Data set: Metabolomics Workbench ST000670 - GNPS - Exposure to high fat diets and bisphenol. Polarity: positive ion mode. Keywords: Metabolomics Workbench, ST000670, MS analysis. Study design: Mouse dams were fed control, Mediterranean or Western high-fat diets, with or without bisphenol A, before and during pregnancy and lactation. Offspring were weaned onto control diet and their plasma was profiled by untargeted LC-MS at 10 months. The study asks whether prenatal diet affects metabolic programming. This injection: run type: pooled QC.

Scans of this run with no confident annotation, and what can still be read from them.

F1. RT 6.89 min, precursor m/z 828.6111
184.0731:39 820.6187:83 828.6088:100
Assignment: Tentative composition C46H87NO9P+. This scan alone may not settle the call.

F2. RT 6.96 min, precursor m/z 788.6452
125.0000:5[C2H6O4P+] 184.0733:100[C5H15NO4P+] 185.0761:45 186.0778:24 786.0776:13
Assignment: Probably PC O-37:1, C45H90NO7P, as [M+H]+. This scan alone may not settle the call. Estimated probability 0.82.

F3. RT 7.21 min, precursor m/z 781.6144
184.0733:47 598.5511:11 722.5430:21[C40H78NNaO6P+ (C3H9N lost)] 746.6036:81 781.6161:100[precursor]
Assignment: Probably SM 38:1;O2, C43H87N2O6P, as [M+Na]+. Estimated probability 0.72.

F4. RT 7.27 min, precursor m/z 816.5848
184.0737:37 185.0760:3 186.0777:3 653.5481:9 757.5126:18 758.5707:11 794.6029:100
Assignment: Tentative composition C46H84NNaO7P+. Another ion of the same compound would help confirm this.

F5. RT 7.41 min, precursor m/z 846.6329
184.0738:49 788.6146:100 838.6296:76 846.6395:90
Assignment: Tentative composition C50H89NO7P+. This scan alone may not settle the call.

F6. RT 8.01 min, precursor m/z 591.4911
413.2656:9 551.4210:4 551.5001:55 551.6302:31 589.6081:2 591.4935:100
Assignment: Tentative composition C35H68NaO5+.

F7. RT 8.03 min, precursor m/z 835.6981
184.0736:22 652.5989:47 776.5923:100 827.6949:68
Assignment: Tentative composition C48H97N2NaO5P+. Another ion of the same compound would help confirm this.

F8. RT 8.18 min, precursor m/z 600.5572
149.0596:23[C9H9O2+] 163.1120:8[C11H15O+] 167.0697:6[C9H11O3+] 205.1227:4[C13H17O2+] 219.1739:6[C15H23O+] 299.2578:6[C18H35O3+] 313.2730:25[C19H37O3+] 327.2891:24[C20H39O3+] 341.3055:5[C21H41O3+] 369.3504:6 415.2487:7 419.3513:65 475.4120:61 531.4777:6 548.5024:38[C35H66NO3+ (CH8O2 lost)] 565.5167:100[C36H69O4+ (H2O + NH3 lost)] 583.5325:7[C36H71O5+ (NH3 lost)] 600.5608:43[precursor]
Assignment: Tentative composition C36H74NO5+. Class: Glycerolipids. This scan alone may not settle the call. Estimated probability 0.88.

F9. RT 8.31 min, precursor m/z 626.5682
236.2359:17 250.2528:13[C17H32N+] 254.2502:6 327.2892:13[C20H39O3+] 339.2896:12[C21H39O3+] 353.3079:3 572.5773:9 590.5832:57 591.5339:100[C38H71O4+ (H2O + NH3 lost)] 608.5952:8 609.5361:3 626.5703:21[precursor]
Assignment: Likely formula C38H72O5 ([M+NH4]+, ion C38H76NO5+). Class: Glycerolipids. Estimated probability 0.91.

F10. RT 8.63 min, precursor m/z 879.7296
184.0732:100[C5H15NO4P+] 185.0769:7 549.4834:5 844.7083:4 876.8798:4
Assignment: Likely formula C52H99N2O6P ([M+H]+, ion C52H100N2O6P+). Class: Sphingolipids. Estimated probability 0.82.

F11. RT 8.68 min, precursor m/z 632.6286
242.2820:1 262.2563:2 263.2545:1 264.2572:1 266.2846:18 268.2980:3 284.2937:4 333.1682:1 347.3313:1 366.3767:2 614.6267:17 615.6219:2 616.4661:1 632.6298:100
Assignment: Formula candidates: C42H82NO2+ (52% of fragment height).

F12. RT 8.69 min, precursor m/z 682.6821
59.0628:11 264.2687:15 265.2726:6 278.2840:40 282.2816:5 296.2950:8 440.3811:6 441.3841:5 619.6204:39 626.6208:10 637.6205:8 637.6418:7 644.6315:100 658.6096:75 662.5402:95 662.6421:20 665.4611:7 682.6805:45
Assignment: Reads as inorganic or metal-containing ion. This scan alone may not settle the call. Estimated probability 0.74.

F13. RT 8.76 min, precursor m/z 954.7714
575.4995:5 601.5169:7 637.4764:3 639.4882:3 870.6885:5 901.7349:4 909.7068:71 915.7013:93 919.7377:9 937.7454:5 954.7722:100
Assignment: Tentative composition C57H105NNaO8+. Another ion of the same compound would help confirm this.

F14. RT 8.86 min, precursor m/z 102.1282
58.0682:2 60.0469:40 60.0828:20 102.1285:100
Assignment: Tentative composition C6H16N+. Possibly formed in the source.

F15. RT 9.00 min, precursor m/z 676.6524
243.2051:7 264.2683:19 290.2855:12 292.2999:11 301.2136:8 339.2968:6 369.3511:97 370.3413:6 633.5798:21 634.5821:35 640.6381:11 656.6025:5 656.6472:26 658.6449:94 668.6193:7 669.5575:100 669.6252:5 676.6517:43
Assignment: Mass differences fit H2O to 658.6449, HF to 656.6472.
